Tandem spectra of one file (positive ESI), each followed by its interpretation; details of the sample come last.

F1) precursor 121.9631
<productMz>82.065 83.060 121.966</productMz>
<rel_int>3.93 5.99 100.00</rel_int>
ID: Reads as inorganic or metal-containing ion. This scan alone may not settle the call. Retention time: 10.1 min.

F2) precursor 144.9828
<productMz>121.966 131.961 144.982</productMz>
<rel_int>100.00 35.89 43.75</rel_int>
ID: Reads as inorganic or metal-containing ion. Retention time: 10.2 min.

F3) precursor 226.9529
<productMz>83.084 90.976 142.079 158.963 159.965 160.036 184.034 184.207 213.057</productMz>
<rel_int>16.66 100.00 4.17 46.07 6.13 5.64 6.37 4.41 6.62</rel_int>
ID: Likely salt cluster ion: C3HO4F3Na3+. Retention time: 10.3 min.

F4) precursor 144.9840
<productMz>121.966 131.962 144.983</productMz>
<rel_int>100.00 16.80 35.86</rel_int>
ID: Ion formula probably C5H2N2NaS+. This scan alone may not settle the call. Some main peaks are unassigned, so the spectrum may be mixed. Retention time: 10.3 min.

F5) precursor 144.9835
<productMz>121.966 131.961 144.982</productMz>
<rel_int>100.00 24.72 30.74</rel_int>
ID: Ion formula probably C5H2N2NaS+. This scan alone may not settle the call. Some main peaks are unassigned, so the spectrum may be mixed. Retention time: 10.3 min.

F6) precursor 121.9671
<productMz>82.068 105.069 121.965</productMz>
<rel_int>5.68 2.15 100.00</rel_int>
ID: Reads as inorganic or metal-containing ion. This scan alone may not settle the call. Retention time: 10.3 min.

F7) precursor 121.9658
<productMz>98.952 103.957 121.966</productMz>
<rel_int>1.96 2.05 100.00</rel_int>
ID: Reads as inorganic or metal-containing ion. This scan alone may not settle the call. Retention time: 10.4 min.

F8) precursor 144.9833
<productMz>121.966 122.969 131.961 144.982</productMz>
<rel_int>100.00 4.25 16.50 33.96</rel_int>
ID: Ion formula probably C5H2N2NaS+. This spectrum alone may not be enough to confirm it. Some main peaks are unassigned, so the spectrum may be mixed. Retention time: 10.5 min.

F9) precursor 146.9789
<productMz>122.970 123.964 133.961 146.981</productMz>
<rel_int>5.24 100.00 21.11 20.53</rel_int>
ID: Reads as inorganic or metal-containing ion. Retention time: 10.5 min.

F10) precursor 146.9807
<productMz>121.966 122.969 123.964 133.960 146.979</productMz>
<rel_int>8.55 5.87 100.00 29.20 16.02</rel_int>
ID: Reads as inorganic or metal-containing ion. Retention time: 10.5 min.

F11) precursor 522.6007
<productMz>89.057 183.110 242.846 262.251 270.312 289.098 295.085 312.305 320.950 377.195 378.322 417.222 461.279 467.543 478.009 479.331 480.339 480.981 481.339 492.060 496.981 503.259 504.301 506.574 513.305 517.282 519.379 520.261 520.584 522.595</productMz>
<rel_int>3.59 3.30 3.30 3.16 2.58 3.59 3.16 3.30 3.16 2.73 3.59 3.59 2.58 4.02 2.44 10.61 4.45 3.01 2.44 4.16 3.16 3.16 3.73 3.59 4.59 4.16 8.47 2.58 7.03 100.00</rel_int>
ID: Ion formula probably C36H76N+. This scan alone may not settle the call. Retention time: 10.5 min.

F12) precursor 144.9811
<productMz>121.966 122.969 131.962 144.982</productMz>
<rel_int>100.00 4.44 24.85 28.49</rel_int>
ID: Reads as inorganic or metal-containing ion. Retention time: 10.5 min.

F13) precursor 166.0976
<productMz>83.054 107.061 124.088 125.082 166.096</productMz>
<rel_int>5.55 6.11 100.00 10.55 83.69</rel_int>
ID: C8H12N3O+; most likely C8H11N3O as [M+H]+. No structure assigned. Retention time: 10.5 min.

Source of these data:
Sample origin: Homo sapiens
Acquired on: maXis impact HD
Preparation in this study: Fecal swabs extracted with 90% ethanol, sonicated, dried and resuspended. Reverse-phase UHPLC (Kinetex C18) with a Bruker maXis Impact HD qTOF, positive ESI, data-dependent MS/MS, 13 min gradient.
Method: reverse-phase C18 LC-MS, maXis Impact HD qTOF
Material: stool (fecal swab)
Extract: 90% ethanol-water
Project: American Gut Phase 1 - Metabolomics
